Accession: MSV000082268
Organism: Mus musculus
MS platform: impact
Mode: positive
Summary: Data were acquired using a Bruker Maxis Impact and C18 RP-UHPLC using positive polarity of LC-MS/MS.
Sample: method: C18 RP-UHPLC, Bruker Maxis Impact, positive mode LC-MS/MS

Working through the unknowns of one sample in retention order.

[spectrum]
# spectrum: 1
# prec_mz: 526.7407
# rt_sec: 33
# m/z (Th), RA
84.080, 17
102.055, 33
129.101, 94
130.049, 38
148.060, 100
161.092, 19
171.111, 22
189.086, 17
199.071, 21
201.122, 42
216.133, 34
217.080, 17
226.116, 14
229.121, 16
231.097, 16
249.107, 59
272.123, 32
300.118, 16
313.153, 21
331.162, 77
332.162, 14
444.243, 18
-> By mass alone: 102.055 C4H8NO2+, 84.080 C5H10N+. No confident formula. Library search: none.

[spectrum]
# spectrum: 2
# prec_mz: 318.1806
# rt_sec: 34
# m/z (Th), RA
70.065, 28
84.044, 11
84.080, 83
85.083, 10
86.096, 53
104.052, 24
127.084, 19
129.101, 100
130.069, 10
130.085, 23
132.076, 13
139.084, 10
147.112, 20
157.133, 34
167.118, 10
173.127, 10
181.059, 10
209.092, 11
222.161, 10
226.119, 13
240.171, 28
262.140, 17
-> By mass alone: 86.096 C5H12N+, 84.080 C5H10N+, 70.065 C4H8N+. No confident formula. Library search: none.

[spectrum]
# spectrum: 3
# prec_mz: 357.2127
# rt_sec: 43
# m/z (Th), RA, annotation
70.065, 8, C4H8N+
72.080, 7, C4H10N+
84.043, 8, 
86.096, 44, C5H12N+
99.045, 4, 
127.040, 5, C6H7O3+
130.050, 21, C5H8NO3+
147.076, 61, C5H11N2O3+
148.059, 11, C5H10NO4+
182.125, 6, 
183.112, 8, C9H15N2O2+ (loss of C7H14N2O3)
183.151, 5, C10H19N2O+ (loss of C6H10N2O4)
185.164, 23, C10H21N2O+ (loss of C6H8N2O4)
200.138, 4, 
227.102, 15, C10H15N2O4+ (loss of C6H14N2O)
244.129, 100, C10H18N3O4+ (loss of C6H11NO)
245.136, 8, C12H21O5+ (loss of C4H8N4)
247.131, 5, 
261.144, 5, C11H21N2O5+ (loss of C5H8N2)
-> [M+H]+ of C16H28N4O5; a weak lead is Ile-Pro-Gln, CCC(C)C(N)C(=O)N1CCCC1C(=O)NC(CCC(N)=O)C(=O)O or something close to it.
Chance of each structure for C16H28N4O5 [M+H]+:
- Ile-Pro-Gln, CCC(C)C(N)C(=O)N1CCCC1C(=O)NC(CCC(N)=O)C(=O)O 38%
- Leu-Pro-Gln, CC(C)CC(N)C(=O)N1CCCC1C(=O)NC(CCC(N)=O)C(=O)O 20%
- something else 42%

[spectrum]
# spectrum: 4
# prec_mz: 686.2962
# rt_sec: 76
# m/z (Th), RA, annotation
199.073, 3, 
203.101, 6, 
216.102, 3, 
231.097, 7, 
300.117, 3, 
343.120, 7, 
446.191, 3, 
456.207, 12, 
457.215, 4, 
529.187, 4, 
533.218, 4, 
573.215, 23, 
574.217, 6, 
598.215, 5, C24H37N3NaO13+ (loss of C2H8N4)
599.218, 3, C23H36N4NaO13+ (loss of C3H9N3)
622.034, 6, 
628.226, 5, 
642.266, 8, 
658.234, 12, 
664.319, 3, 
668.283, 3, C26H43N7NaO12+ (loss of H2O)
686.297, 100, precursor
-> C26H45N7NaO13+; most likely C26H45N7O13 as [M+Na]+. No structure assigned. Likely class: Carboxylic acids and derivatives. This ion alone may not settle the call.

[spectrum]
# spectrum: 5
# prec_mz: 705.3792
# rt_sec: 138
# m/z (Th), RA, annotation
171.077, 24, C7H11N2O3+
173.092, 29, C7H13N2O3+
182.129, 28, C9H16N3O+
183.113, 45, C9H15N2O2+
200.139, 100, C9H18N3O2+
228.135, 68, C10H18N3O3+
272.124, 45, 
290.171, 26, 
311.171, 29, 
312.157, 65, 
329.183, 60, 
343.162, 30, 
361.173, 24, 
398.204, 27, 
464.215, 30, 
478.251, 29, 
482.230, 31, 
499.251, 38, 
570.290, 27, 
588.299, 32, 
687.371, 41, C29H51N8O11+ (loss of H2O)
705.380, 97, precursor
-> C29H53N8O12+; most likely C29H52N8O12 as [M+H]+. No structure assigned.

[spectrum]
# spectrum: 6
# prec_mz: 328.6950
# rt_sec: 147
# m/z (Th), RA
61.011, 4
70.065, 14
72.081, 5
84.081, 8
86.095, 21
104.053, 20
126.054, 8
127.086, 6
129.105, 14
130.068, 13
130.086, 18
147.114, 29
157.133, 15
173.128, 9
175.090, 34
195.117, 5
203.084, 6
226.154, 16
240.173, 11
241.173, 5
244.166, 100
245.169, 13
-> By mass alone: 86.095 C5H12N+, 84.081 C5H10N+, 72.081 C4H10N+, 70.065 C4H8N+. No confident formula. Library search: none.

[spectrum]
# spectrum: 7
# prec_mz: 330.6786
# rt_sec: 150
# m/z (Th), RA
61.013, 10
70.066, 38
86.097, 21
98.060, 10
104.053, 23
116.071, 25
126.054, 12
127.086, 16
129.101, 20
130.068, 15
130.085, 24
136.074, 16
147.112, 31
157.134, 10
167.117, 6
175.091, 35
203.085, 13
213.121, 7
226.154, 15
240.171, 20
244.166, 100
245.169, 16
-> By mass alone: 116.071 C5H10NO2+, 86.097 C5H12N+, 70.066 C4H8N+. No confident formula. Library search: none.

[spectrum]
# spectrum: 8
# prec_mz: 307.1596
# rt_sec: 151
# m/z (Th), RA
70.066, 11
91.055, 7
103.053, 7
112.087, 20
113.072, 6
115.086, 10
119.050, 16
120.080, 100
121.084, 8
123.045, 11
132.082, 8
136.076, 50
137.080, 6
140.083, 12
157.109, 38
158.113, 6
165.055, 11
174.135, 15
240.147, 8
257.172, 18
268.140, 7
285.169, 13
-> By mass alone: 115.086 C5H11N2O+, 113.072 C5H9N2O+, 70.066 C4H8N+. No confident formula. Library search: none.

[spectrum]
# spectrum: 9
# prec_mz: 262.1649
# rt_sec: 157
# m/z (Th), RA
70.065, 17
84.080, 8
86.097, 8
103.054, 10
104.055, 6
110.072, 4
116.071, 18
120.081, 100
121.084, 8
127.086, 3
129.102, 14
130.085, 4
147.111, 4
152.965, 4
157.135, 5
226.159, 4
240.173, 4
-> By mass alone: 116.071 C5H10NO2+, 86.097 C5H12N+, 84.080 C5H10N+, 70.065 C4H8N+. Ranked ion formulas (unconfirmed): C12H24NO5+ (score 0.20, explains 60%); C16H24NS+ (score 0.15, explains 52%). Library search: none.

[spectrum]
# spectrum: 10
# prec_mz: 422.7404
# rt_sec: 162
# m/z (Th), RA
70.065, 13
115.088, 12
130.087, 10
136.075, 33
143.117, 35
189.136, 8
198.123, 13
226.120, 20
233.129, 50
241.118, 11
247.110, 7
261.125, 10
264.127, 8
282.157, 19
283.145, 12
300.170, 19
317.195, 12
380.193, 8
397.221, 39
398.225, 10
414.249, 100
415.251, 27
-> By mass alone: 115.088 C5H11N2O+, 70.065 C4H8N+. No confident formula. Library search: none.

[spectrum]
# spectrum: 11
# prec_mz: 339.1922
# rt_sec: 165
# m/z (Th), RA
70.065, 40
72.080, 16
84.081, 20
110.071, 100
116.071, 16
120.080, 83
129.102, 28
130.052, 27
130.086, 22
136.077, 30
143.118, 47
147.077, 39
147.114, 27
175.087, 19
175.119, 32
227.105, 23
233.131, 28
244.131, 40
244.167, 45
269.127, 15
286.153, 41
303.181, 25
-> By mass alone: 116.071 C5H10NO2+, 84.081 C5H10N+, 72.080 C4H10N+, 70.065 C4H8N+. Ranked ion formulas (unconfirmed): C17H27N2O5+ (score 0.17, explains 96%). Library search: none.

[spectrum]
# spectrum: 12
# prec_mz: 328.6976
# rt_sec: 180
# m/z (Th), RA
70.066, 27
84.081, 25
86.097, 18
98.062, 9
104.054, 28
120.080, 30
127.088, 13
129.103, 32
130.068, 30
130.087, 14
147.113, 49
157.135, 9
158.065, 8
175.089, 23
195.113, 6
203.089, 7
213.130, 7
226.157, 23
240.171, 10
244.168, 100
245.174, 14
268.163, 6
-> By mass alone: 86.097 C5H12N+, 84.081 C5H10N+, 70.066 C4H8N+. No confident formula. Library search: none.

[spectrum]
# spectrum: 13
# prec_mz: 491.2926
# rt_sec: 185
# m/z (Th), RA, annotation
70.066, 9, C4H8N+
72.082, 4, C4H10N+
102.056, 6, C4H8NO2+
120.082, 4, 
157.096, 2, 
166.089, 11, 
181.098, 8, C9H13N2O2+
187.110, 4, 
199.109, 9, C9H15N2O3+
201.126, 20, 
202.129, 3, 
209.095, 6, 
217.138, 3, 
227.106, 13, C15H15O2+
229.121, 7, 
263.142, 100, C19H19O+
264.146, 23, 
265.151, 3, 
279.137, 10, 
280.140, 2, 
382.706, 3, 
-> C25H39N4O6+; most likely C25H38N4O6 as [M+H]+. No structure assigned. A better scan would help confirm this.
Chance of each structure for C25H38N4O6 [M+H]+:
- CCC(C)C(NC(=O)C(N)C(C)C)C(=O)N1CCCC1C(=O)NC(Cc1ccc(O)cc1)C(=O)O (in silico) 4%
- CC(C)CC(N)C(=O)NC(C(=O)N1CCCC1C(=O)NC(Cc1ccc(O)cc1)C(=O)O)C(C)C (in silico) 3%
- CCC(C)C(N)C(=O)NC(C(=O)N1CCCC1C(=O)NC(Cc1ccc(O)cc1)C(=O)O)C(C)C (in silico) 3%
- something else 90%

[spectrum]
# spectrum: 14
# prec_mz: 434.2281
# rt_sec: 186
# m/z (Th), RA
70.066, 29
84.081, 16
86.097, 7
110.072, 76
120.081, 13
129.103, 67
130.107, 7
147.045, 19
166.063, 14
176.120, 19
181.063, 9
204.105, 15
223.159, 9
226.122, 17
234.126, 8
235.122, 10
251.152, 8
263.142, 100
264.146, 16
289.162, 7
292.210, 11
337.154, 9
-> By mass alone: 86.097 C5H12N+, 84.081 C5H10N+, 70.066 C4H8N+. No confident formula. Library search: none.

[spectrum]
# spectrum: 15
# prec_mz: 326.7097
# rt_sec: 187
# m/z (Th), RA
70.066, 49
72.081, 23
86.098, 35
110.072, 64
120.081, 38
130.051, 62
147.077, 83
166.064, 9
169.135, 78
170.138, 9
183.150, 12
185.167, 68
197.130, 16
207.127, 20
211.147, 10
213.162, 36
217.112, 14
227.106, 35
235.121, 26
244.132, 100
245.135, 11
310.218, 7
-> By mass alone: 86.098 C5H12N+, 72.081 C4H10N+, 70.066 C4H8N+. No confident formula. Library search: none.

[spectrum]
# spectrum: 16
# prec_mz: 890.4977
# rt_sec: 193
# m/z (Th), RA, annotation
171.115, 29, C13H15+
300.125, 19, 
300.161, 38, 
399.195, 19, 
452.222, 49, 
470.232, 100, 
471.234, 23, 
488.244, 50, 
541.271, 14, 
551.291, 21, 
559.285, 16, 
569.302, 91, 
570.305, 27, 
587.313, 54, 
588.317, 18, 
640.340, 26, 
658.351, 51, 
659.356, 18, 
741.390, 22, 
759.400, 33, 
872.487, 20, C42H66N9O11+ (loss of H2O)
890.498, 79, precursor
-> Best ion formula, uncertain: C42H68N9O12+. This ion alone may not settle the call.

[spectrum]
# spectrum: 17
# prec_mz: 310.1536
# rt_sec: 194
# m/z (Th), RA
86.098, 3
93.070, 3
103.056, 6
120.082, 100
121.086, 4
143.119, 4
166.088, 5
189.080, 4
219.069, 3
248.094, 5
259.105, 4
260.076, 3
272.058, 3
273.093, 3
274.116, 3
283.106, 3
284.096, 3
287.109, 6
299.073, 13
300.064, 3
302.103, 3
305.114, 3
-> Ranked ion formulas (unconfirmed): C18H20N3O2+ (score 0.15, explains 58%). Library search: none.

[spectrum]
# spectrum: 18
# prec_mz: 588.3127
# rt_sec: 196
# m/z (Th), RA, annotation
70.066, 8, C4H8N+
120.082, 7, C8H10N+
166.089, 30, 
169.136, 82, 
170.139, 10, 
181.100, 15, C14H13+
197.132, 65, C15H17+
198.135, 9, 
199.111, 4, C14H15O+
209.096, 24, C15H13O+
227.108, 3, 
229.122, 4, 
263.143, 100, C19H19O+
264.147, 17, 
298.180, 5, C19H24NO2+
308.165, 3, 
326.177, 57, C20H24NO3+
327.179, 11, 
374.178, 10, 
392.189, 11, 
423.230, 4, 
588.312, 24, 
-> Likely CC(C)C(NC(=O)C1CCCN1)C(=O)NC(CCC(=O)O)C(=O)N1CCCC1C(=O)NC(Cc1ccccc1)C(=O)O or a close isomer (C29H41N5O8, [M+H]+). Likely class: Polypeptides. A better scan would help confirm this.
Chance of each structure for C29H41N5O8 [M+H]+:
- CC(C)C(NC(=O)C1CCCN1)C(=O)NC(CCC(=O)O)C(=O)N1CCCC1C(=O)NC(Cc1ccccc1)C(=O)O 73%
- something else 27%

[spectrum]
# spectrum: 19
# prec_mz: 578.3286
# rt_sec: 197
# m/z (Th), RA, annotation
86.098, 8, C5H12N+
116.071, 15, C5H10NO2+
120.083, 10, 
136.077, 32, C8H10NO+
147.078, 23, 
157.137, 10, 
173.131, 49, C13H17+
183.152, 8, 
191.122, 11, 
201.126, 86, C14H17O+
202.129, 9, 
211.148, 8, C16H19+
219.116, 16, C17H15+
223.160, 14, 
235.149, 11, C18H19+
244.133, 100, C15H18NO2+
245.137, 17, 
251.154, 9, C17H19N2+
263.144, 7, C19H19O+
279.138, 31, C19H19O2+
280.143, 7, 
300.196, 32, C19H26NO2+
-> C28H44N5O8+; most likely C28H43N5O8 as [M+H]+. No structure assigned. A better scan would help confirm this.

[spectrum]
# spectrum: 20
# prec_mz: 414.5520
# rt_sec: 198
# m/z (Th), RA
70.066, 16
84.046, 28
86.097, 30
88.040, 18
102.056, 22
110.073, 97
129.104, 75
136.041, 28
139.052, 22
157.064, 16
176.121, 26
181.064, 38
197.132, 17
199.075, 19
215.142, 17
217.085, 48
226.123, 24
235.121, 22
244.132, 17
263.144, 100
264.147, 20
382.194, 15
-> By mass alone: 129.104 C6H13N2O+, 102.056 C4H8NO2+, 88.040 C3H6NO2+, 86.097 C5H12N+, 84.046 C4H6NO+, 70.066 C4H8N+. No confident formula. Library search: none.

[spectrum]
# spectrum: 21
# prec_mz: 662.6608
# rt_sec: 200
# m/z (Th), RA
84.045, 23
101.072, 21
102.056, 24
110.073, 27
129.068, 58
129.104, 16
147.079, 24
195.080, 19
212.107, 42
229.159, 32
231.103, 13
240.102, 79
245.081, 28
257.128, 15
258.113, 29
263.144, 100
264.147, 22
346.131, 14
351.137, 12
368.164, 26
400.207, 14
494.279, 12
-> By mass alone: 102.056 C4H8NO2+, 101.072 C4H9N2O+, 84.045 C4H6NO+. No confident formula. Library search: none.

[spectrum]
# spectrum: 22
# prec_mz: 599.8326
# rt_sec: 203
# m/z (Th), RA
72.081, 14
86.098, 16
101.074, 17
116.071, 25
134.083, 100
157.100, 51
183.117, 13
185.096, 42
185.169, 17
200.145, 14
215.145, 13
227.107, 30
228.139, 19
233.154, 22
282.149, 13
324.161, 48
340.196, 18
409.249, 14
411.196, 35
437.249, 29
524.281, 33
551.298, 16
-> By mass alone: 116.071 C5H10NO2+, 86.098 C5H12N+, 72.081 C4H10N+. No confident formula. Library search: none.
